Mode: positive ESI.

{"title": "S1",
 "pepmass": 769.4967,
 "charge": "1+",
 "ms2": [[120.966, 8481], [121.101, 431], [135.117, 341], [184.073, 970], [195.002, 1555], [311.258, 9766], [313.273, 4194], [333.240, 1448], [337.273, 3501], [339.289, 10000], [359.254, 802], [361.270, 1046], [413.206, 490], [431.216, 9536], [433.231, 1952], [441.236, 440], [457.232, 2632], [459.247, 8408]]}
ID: Ion formula probably C40H75NaO10P+. Likely class: Glycerophospholipids. Confidence 0.69. tR 46.6 min.
Annotated peaks: m/z 121.101 C9H13+ | m/z 195.002 C3H9NaO6P+ | m/z 311.258 C19H35O3+ | m/z 313.273 C19H37O3+ | m/z 333.240 C19H34NaO3+ | m/z 337.273 C21H37O3+ | m/z 339.289 C21H39O3+ | m/z 359.254 C21H36NaO3+ | m/z 361.270 C21H38NaO3+ | m/z 413.206 C19H35NaO6P+ | m/z 431.216 C19H37NaO7P+ | m/z 433.231 C19H39NaO7P+ | m/z 441.236 C21H39NaO6P+ | m/z 457.232 C21H39NaO7P+ | m/z 459.247 C21H41NaO7P+

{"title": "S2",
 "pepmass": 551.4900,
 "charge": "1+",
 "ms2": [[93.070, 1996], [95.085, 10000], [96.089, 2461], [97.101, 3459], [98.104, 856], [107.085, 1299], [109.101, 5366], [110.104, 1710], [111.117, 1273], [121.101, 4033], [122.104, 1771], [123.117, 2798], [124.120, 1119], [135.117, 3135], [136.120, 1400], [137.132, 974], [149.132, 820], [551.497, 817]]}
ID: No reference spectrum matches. Candidate ion formulas, none certain: C37H63N2O+, score 0.13. By mass alone: 149.132 C11H17+, 137.132 C10H17+, 135.117 C10H15+, 123.117 C9H15+, 121.101 C9H13+, 111.117 C8H15+, 109.101 C8H13+, 107.085 C8H11+, 97.101 C7H13+, 95.085 C7H11+, 93.070 C7H9+. tR 46.7 min.

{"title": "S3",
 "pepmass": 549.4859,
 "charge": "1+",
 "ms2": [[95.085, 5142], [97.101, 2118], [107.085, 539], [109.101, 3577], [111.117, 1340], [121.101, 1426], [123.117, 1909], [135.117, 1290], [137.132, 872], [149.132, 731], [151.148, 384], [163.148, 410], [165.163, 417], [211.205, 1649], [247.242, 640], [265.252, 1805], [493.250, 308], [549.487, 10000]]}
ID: Ion C35H65O4+, likely [M+H-H2O]+ of C35H66O5; structure open. Likely class: Glycerolipids. Confidence 0.88. tR 46.0 min.
Annotated peaks: m/z 95.085 C7H11+ | m/z 97.101 C7H13+ | m/z 107.085 C8H11+ | m/z 109.101 C8H13+ | m/z 111.117 C8H15+ | m/z 121.101 C9H13+ | m/z 123.117 C9H15+ | m/z 135.117 C10H15+ | m/z 137.132 C10H17+ | m/z 149.132 C11H17+ | m/z 151.148 C11H19+ | m/z 163.148 C12H19+ | m/z 165.163 C12H21+ | m/z 211.205 C14H27O+ | m/z 247.242 C18H31+ | m/z 265.252 C18H33O+ | m/z 549.487 C35H65O4+ (precursor)

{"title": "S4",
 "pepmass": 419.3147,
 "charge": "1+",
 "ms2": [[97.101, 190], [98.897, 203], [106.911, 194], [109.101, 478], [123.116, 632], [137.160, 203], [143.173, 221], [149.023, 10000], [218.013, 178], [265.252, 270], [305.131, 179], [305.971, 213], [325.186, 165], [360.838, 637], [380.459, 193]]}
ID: Ion C26H43O4+, likely [M+H]+ of C26H42O4; structure open. Likely class: Benzene and substituted derivatives. Confidence 0.87. tR 48.6 min.
Annotated peaks: m/z 109.101 C8H13+ | m/z 123.116 C9H15+ | m/z 149.023 C8H5O3+
Structure candidates for C26H42O4 [M+H]+, most likely first: Diisononyl phthalate, CC(C)CCCCCCOC(=O)c1ccccc1C(=O)OCCCCCCC(C)C, p=30% | Dinonyl phthalate, CCCCCCCCCOC(=O)c1ccccc1C(=O)OCCCCCCCCC, p=4% | 2-octadecoxycarbonylbenzoic acid, CCCCCCCCCCCCCCCCCCOC(=O)c1ccccc1C(=O)O, p=3% | none of these, p=63%

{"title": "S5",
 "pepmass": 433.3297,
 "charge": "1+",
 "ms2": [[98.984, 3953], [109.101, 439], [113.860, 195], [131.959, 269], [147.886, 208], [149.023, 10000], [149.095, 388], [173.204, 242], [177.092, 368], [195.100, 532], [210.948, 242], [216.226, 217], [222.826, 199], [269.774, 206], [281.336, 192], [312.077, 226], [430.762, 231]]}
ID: Ion formula probably C27H45O4+. Confidence 0.58. tR 46.2 min.
Annotated peaks: m/z 109.101 C8H13+ | m/z 149.023 C8H5O3+
Structure candidates for C27H44O4 [M+H]+, most likely first: 2-O-decyl 1-O-nonyl benzene-1,2-dicarboxylate, CCCCCCCCCCOC(=O)c1ccccc1C(=O)OCCCCCCCCC, p=16% | none of these, p=84%

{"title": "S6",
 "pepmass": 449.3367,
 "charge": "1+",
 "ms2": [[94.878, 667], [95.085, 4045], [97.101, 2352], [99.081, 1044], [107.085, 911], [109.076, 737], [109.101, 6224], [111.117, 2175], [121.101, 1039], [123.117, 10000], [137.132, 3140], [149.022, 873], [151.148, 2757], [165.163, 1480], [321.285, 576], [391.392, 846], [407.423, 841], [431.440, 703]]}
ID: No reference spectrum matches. Candidate ion formulas, none certain: C26H45N2O4+, score 0.18. By mass alone: 165.163 C12H21+, 151.148 C11H19+, 137.132 C10H17+, 123.117 C9H15+, 121.101 C9H13+, 111.117 C8H15+, 109.101 C8H13+, 109.076 C6H9N2+, 107.085 C8H11+, 99.081 C6H11O+, 97.101 C7H13+, 95.085 C7H11+. tR 47.0 min.

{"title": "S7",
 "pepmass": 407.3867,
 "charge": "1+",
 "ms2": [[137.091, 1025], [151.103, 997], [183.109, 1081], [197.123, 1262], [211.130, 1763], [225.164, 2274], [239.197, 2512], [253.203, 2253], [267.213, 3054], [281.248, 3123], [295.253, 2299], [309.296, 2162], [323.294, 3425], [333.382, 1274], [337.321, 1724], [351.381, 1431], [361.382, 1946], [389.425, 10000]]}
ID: The ion is C27H51O2+. This scan alone may not settle the call. Much of the strong signal is not assigned to this ion. tR 49.3 min.

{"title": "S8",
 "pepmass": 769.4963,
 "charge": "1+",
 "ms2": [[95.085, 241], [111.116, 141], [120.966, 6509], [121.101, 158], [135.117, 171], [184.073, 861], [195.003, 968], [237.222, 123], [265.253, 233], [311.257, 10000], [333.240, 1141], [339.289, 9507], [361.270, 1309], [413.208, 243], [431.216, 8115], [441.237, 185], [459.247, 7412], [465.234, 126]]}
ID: Ion formula probably C40H75NaO10P+. Likely class: Glycerophospholipids. Confidence 0.69. tR 45.4 min.
Annotated peaks: m/z 195.003 C3H9NaO6P+ | m/z 311.257 C19H35O3+ | m/z 333.240 C19H34NaO3+ | m/z 339.289 C21H39O3+ | m/z 361.270 C21H38NaO3+ | m/z 431.216 C19H37NaO7P+ | m/z 459.247 C21H41NaO7P+

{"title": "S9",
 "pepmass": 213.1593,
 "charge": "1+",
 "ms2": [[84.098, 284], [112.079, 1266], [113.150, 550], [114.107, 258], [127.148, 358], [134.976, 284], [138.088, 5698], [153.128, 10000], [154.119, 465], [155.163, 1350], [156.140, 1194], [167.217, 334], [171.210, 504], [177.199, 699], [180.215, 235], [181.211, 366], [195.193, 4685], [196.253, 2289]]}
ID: Ion formula probably C11H21N2O2+. Much of the strong signal is not assigned to this ion. tR 45.5 min.

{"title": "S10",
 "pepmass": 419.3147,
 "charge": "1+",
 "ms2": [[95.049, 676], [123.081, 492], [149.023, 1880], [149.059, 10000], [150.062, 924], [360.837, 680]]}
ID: Ion C26H43O4+, likely [M+H]+ of C26H42O4; structure open. Confidence 0.88. tR 46.4 min.
Annotated peaks: m/z 95.049 C6H7O+ | m/z 123.081 C8H11O+ | m/z 149.023 C8H5O3+ | m/z 149.059 C9H9O2+

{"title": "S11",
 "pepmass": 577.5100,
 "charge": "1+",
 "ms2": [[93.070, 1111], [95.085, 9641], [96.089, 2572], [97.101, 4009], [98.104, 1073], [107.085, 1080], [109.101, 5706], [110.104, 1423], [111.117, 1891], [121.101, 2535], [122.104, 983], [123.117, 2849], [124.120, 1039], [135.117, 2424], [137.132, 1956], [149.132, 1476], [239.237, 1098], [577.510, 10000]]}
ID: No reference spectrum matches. No confident formula. By mass alone: 149.132 C11H17+, 137.132 C10H17+, 135.117 C10H15+, 123.117 C9H15+, 121.101 C9H13+, 111.117 C8H15+, 109.101 C8H13+, 107.085 C8H11+, 97.101 C7H13+, 95.085 C7H11+, 93.070 C7H9+. tR 48.5 min.

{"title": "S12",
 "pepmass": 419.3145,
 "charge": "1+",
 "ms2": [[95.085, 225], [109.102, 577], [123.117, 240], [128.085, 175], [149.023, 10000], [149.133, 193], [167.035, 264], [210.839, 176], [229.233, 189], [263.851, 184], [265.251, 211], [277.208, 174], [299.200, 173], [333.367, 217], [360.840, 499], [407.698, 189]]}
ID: Ion C26H43O4+, likely [M+H]+ of C26H42O4; structure open. Likely class: Benzene and substituted derivatives. Confidence 0.87. tR 47.6 min.
Annotated peaks: m/z 109.102 C8H13+ | m/z 149.023 C8H5O3+
Structure candidates for C26H42O4 [M+H]+, most likely first: Diisononyl phthalate, CC(C)CCCCCCOC(=O)c1ccccc1C(=O)OCCCCCCC(C)C, p=30% | Dinonyl phthalate, CCCCCCCCCOC(=O)c1ccccc1C(=O)OCCCCCCCCC, p=4% | 2-octadecoxycarbonylbenzoic acid, CCCCCCCCCCCCCCCCCCOC(=O)c1ccccc1C(=O)O, p=3% | none of these, p=63%

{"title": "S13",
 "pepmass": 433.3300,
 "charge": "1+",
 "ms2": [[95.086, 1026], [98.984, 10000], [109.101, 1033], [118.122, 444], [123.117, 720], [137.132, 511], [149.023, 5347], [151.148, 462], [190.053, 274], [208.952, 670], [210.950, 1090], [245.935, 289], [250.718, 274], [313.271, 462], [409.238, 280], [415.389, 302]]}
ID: Ion formula probably C27H45O4+. tR 48.5 min.

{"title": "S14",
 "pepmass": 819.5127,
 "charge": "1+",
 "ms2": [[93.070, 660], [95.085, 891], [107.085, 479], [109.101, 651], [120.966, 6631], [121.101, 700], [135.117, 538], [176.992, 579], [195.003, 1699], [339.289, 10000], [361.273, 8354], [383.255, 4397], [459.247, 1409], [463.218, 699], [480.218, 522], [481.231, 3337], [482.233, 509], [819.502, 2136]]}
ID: Ion formula probably C44H77NaO10P+. Confidence 0.73. tR 47.9 min.
Annotated peaks: m/z 93.070 C7H9+ | m/z 95.085 C7H11+ | m/z 107.085 C8H11+ | m/z 109.101 C8H13+ | m/z 121.101 C9H13+ | m/z 135.117 C10H15+ | m/z 176.992 C3H7NaO5P+ | m/z 195.003 C3H9NaO6P+ | m/z 339.289 C21H39O3+ | m/z 361.273 C23H37O3+ | m/z 459.247 C21H41NaO7P+ | m/z 481.231 C23H39NaO7P+

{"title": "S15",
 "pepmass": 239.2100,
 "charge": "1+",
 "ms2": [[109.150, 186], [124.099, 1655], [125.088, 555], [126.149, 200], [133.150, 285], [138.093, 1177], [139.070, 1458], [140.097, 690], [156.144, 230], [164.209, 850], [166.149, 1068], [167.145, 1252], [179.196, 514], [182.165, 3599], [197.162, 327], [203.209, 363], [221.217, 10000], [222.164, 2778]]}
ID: The ion is C14H27N2O+. This scan alone may not settle the call. Much of the strong signal is not assigned to this ion. tR 45.9 min.

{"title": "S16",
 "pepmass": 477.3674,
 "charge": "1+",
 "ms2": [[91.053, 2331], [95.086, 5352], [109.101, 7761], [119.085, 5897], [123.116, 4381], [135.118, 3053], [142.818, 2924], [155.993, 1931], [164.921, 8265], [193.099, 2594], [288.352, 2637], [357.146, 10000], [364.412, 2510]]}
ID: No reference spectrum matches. No confident formula. By mass alone: 123.116 C9H15+, 119.085 C9H11+, 109.101 C8H13+, 95.086 C7H11+, 91.053 C7H7+. Often a marker: 91.053 (benzyl or tropylium); isomers are possible. tR 45.3 min.

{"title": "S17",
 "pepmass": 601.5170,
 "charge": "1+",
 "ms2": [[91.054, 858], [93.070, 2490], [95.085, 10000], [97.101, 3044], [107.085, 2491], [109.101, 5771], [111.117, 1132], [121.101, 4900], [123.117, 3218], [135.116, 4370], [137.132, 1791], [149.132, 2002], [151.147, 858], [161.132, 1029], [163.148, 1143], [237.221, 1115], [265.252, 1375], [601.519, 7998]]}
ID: Ion C39H69O4+, likely [M+H-H2O]+ of C39H70O5; structure open. Confidence 0.82. tR 48.7 min.
Annotated peaks: m/z 91.054 C7H7+ | m/z 93.070 C7H9+ | m/z 95.085 C7H11+ | m/z 97.101 C7H13+ | m/z 107.085 C8H11+ | m/z 109.101 C8H13+ | m/z 111.117 C8H15+ | m/z 121.101 C9H13+ | m/z 123.117 C9H15+ | m/z 135.116 C10H15+ | m/z 137.132 C10H17+ | m/z 149.132 C11H17+ | m/z 151.147 C11H19+ | m/z 161.132 C12H17+ | m/z 163.148 C12H19+ | m/z 237.221 C16H29O+ | m/z 265.252 C18H33O+ | m/z 601.519 C39H69O4+ (precursor)

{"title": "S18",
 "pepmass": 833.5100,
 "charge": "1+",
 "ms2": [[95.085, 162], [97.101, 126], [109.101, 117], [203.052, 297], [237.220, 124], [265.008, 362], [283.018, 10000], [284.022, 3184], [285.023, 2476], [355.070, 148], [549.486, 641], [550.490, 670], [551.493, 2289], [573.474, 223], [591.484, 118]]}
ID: Ion formula probably C41H79NaO13P+. Likely class: Glycerophospholipids. Confidence 0.54. tR 46.7 min.
Annotated peaks: m/z 283.018 C6H13NaO9P+

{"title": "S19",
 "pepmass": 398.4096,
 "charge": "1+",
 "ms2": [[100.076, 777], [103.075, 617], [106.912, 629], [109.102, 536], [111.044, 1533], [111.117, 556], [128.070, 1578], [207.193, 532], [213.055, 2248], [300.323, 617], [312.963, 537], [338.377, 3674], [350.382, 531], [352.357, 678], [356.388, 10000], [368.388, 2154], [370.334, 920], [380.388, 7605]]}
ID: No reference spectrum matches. No confident formula. By mass alone: 128.070 C6H10NO2+, 111.117 C8H15+, 111.044 C6H7O2+, 109.102 C8H13+, 100.076 C5H10NO+. tR 49.1 min.

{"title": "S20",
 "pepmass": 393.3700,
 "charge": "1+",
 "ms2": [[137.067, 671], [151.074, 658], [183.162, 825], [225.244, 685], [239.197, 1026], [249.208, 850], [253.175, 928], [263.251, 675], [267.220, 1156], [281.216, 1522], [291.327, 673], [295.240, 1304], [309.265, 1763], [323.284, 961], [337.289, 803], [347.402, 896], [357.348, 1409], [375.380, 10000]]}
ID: Ion formula probably C26H49O2+. This scan alone may not settle the call. Much of the strong signal is not assigned to this ion. tR 47.7 min.

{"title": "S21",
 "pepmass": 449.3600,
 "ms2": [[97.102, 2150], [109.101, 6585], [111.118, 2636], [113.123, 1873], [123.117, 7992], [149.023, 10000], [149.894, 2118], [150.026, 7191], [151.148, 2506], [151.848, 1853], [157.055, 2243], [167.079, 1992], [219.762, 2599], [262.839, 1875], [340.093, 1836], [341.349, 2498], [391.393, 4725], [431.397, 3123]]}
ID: Ion formula probably C28H49O4+. tR 49.1 min.

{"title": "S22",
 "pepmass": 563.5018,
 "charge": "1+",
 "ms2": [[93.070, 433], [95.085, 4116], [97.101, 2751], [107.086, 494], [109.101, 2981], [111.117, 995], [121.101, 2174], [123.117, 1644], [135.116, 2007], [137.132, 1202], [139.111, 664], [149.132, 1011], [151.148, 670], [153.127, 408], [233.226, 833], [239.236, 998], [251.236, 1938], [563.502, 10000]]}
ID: Ion formula probably C36H67O4+. tR 49.5 min.
Annotated peaks: m/z 93.070 C7H9+ | m/z 95.085 C7H11+ | m/z 97.101 C7H13+ | m/z 107.086 C8H11+ | m/z 109.101 C8H13+ | m/z 111.117 C8H15+ | m/z 121.101 C9H13+ | m/z 123.117 C9H15+ | m/z 135.116 C10H15+ | m/z 137.132 C10H17+ | m/z 139.111 C9H15O+ | m/z 149.132 C11H17+ | m/z 151.148 C11H19+ | m/z 153.127 C10H17O+ | m/z 233.226 C17H29+ | m/z 239.236 C16H31O+ | m/z 251.236 C17H31O+ | m/z 563.502 C36H67O4+ (precursor)

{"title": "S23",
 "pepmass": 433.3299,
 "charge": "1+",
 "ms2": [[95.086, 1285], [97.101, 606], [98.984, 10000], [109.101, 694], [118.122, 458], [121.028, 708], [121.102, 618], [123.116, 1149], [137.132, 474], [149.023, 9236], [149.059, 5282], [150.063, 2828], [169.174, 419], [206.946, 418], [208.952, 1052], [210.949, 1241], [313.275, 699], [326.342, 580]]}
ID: Ion formula probably C27H45O4+. Confidence 0.58. tR 47.4 min.
Annotated peaks: m/z 95.086 C7H11+ | m/z 97.101 C7H13+ | m/z 109.101 C8H13+ | m/z 121.028 C7H5O2+ | m/z 121.102 C9H13+ | m/z 123.116 C9H15+ | m/z 137.132 C10H17+ | m/z 149.023 C8H5O3+ | m/z 149.059 C9H9O2+ | m/z 313.275 C19H37O3+
Structure candidates for C27H44O4 [M+H]+, most likely first: 2-O-decyl 1-O-nonyl benzene-1,2-dicarboxylate, CCCCCCCCCCOC(=O)c1ccccc1C(=O)OCCCCCCCCC, p=16% | none of these, p=84%

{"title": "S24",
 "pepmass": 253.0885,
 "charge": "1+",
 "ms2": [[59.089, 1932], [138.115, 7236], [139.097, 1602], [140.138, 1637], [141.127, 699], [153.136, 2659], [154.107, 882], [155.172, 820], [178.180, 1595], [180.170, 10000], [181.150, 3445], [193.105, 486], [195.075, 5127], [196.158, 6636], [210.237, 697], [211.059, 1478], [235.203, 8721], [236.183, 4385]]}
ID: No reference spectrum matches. No confident formula. By mass alone: 139.097 C6H11N4+. tR 48.9 min.

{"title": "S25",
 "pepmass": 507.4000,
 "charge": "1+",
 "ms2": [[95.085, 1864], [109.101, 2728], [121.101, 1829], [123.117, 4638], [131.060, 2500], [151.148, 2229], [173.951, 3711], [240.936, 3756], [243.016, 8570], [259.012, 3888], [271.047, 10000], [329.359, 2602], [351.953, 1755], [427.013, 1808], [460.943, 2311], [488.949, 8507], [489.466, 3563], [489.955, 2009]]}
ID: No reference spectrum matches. No confident formula. By mass alone: 151.148 C11H19+, 131.060 C8H7N2+, 123.117 C9H15+, 121.101 C9H13+, 109.101 C8H13+, 95.085 C7H11+. tR 48.3 min.

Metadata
Sample origin: Homo sapiens
Instrument: LTQ Orbitrap Velos
Preparation in this study: MPLEx chloroform/methanol extraction; lipid (organic) phase analysed by LC-MS/MS on LTQ Orbitrap Velos, positive mode, HSS T3 column.
Study design: Primary human airway epithelial cells were infected with icMERS-CoV or mock-infected and collected over a time course (0 to 48 h) for lipidomics. The design allows comparison of infected versus mock cells at matched time points.
Run details: time: 0 h; treatment: icMERS-CoV infection; material: primary human airway epithelial cells; extract: MPLEx chloroform/methanol, organic phase; method: lipidomics, positive mode, LTQ Orbitrap Velos, HSS T3 column
Dataset: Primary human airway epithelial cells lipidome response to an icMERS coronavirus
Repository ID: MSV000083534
